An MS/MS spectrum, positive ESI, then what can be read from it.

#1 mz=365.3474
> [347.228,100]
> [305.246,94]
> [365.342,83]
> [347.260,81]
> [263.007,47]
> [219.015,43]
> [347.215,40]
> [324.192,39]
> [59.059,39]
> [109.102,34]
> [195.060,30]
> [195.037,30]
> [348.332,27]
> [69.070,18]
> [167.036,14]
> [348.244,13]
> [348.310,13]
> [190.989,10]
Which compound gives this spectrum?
Fragments with one fitting formula: 109.102 C8H13+, 69.070 C5H9+. No confident formula. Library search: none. Observed at 163 s.

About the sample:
Species: Mus musculus
Material: Plasma
Genotype: db/db diabetic
Health: diabetic
Method: positive ion mode
Study: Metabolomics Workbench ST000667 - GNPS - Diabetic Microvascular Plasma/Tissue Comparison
